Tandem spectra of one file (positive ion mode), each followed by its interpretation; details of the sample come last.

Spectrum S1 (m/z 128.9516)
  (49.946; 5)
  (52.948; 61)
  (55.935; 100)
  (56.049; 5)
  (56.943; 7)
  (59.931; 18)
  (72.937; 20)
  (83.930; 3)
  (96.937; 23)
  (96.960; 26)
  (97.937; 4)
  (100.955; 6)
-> Reads as inorganic or metal-containing ion.

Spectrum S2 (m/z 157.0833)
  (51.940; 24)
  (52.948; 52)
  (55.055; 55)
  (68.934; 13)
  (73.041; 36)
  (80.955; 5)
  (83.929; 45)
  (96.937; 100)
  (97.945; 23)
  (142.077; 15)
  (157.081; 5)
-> Reads as inorganic or metal-containing ion.

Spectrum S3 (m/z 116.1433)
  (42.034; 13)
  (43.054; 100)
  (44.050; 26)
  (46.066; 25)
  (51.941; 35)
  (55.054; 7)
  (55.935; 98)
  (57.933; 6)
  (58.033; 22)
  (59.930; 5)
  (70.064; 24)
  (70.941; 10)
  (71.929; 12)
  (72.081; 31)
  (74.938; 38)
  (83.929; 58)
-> C7H18N+; most likely C7H17N as [M+H]+. No structure assigned. Some main peaks are unassigned, so the spectrum may be mixed.

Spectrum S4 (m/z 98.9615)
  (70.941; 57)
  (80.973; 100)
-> Reads as inorganic or metal-containing ion. This scan alone may not settle the call.

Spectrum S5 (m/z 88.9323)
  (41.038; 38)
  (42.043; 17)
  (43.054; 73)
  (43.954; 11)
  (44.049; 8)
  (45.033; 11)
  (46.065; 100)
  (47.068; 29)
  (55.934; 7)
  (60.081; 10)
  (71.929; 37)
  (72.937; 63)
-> Likely iron adduct ion: FeHO2+.

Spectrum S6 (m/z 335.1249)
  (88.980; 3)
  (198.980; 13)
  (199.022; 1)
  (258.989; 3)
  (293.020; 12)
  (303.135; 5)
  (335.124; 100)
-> Best ion formula, uncertain: C19H20NaO4+.

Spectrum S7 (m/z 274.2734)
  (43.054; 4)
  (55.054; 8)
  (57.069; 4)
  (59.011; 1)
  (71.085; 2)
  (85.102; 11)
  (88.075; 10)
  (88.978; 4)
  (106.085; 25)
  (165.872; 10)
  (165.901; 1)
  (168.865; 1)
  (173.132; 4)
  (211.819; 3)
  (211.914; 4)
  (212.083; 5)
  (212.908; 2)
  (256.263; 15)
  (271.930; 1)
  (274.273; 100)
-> Tentatively Lauryldiethanolamine, CCCCCCCCCCCCN(CCO)CCO or a related isomer (C16H35NO2, [M+H]+).
Fragment ions: 43.054: C3H7+ | 55.054: C4H7+ | 57.069: C4H9+ | 71.085: C5H11+ | 85.102: C6H13+ (C10H23NO2 lost) | 88.075: C4H10NO+ (C12H26O lost) | 106.085: C4H12NO2+ (C12H24 lost) | 256.263: C16H34NO+ (H2O lost) | 274.273: C16H36NO2+ (precursor)
Candidates, with the chance of each: Lauryldiethanolamine, CCCCCCCCCCCCN(CCO)CCO as [M+H]+: 33% | Palmitic acid, CCCCCCCCCCCCCCCC(=O)O as [M+NH4]+: 12% | other: 55%

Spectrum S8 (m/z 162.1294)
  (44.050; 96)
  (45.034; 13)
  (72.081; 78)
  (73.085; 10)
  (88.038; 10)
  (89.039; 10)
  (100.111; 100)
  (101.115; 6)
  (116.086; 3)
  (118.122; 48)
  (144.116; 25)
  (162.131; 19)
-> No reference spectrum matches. Formula: undetermined. Small ions: 100.111 C6H14N+, 89.039 C7H5+, 72.081 C4H10N+, 44.050 C2H6N+.

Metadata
Source: Homo sapiens
Mass spectrometer: 6545 Q-TOF LC/MS
Dataset: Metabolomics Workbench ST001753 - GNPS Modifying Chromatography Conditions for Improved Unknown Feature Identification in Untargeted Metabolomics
